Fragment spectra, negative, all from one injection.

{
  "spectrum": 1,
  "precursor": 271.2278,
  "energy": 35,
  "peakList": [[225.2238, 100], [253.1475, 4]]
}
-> Ion formula C16H31O3-; adduct and structure open. Elutes at 6028 s.

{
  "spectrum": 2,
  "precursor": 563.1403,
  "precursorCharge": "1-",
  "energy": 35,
  "peakList": [[269.1326, 100, "C21H17-"], [431.1722, 13, "C23H27O8-"], [311.1962, 4], [519.6624, 3]]
}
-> Best ion formula, uncertain: C26H27O14-. The spectrum may be mixed. Elutes at 5888 s.
Candidates for C26H28O14 [M-H]-, with the chance of each: Schaftoside, O=c1cc(-c2ccc(O)cc2)oc2c(C3OCC(O)C(O)C3O)c(O)c(C3OC(CO)C(O)C(O)C3O)c(O)c12, p=0.11; Apiin, O=c1cc(-c2ccc(O)cc2)oc2cc(OC3OC(CO)C(O)C(O)C3OC3OCC(O)(CO)C3O)cc(O)c12, p=0.03; other, p=0.86

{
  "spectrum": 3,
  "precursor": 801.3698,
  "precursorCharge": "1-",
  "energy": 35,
  "peakList": [[269.0398, 100], [669.4550, 50], [563.2007, 35, "C24H35O15-"], [545.2905, 13, "C34H41O6-"], [487.4999, 7], [506.4208, 6], [488.4451, 6], [505.4106, 5], [311.1882, 4], [413.3279, 4, "C24H45O5-"], [431.3502, 4], [651.5257, 4], [783.4802, 3]]
}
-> Best ion formula, uncertain: C42H57O15-. Elutes at 5858 s.

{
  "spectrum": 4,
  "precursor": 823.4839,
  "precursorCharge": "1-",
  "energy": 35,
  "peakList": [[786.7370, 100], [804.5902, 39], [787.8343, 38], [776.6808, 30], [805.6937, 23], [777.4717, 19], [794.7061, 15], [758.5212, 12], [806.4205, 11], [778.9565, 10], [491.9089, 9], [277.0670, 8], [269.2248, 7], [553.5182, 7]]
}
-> Best ion formula, uncertain: C44H71O14-. Much of the strong signal is not assigned to this ion. Elutes at 5805 s.

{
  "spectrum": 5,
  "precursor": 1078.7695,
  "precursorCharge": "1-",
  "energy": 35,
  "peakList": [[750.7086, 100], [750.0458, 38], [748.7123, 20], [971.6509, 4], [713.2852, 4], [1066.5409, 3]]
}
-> A weak lead: PS 53:5, C59H106NO10P, [M+CH3COO]-. Elutes at 5899 s.

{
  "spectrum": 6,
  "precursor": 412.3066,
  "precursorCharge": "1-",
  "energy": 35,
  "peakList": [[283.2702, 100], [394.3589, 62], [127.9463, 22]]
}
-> Best ion formula, uncertain: C23H42NO5-. Elutes at 6057 s.

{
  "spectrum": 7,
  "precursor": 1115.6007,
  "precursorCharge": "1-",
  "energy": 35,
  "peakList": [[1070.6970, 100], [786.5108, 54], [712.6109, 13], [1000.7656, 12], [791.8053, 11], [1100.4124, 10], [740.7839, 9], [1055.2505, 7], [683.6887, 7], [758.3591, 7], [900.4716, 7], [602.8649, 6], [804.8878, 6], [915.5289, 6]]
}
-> Best ion formula, uncertain: C56H91O22-. Much of the strong signal is not assigned to this ion. Elutes at 6108 s.

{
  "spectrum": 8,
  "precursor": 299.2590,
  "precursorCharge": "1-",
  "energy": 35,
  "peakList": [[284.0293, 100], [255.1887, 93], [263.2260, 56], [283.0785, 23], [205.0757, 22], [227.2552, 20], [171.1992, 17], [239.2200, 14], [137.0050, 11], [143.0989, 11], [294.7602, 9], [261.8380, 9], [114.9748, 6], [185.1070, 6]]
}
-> Best ion formula, uncertain: C18H35O3-. Much of the strong signal is not assigned to this ion. Elutes at 5851 s.

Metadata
Listed for the study as a whole: Petroselinum crispum, blank sample
Mass spectrometer: LTQ-FT (Thermo Fisher Scientific)
Run details: treatment: cultivation shelf grown, 34S labeled; cultivar: Paramount; organism: Petroselinum crispum; tissue: shoot
Project: LC-MS analysis of parsley
Repository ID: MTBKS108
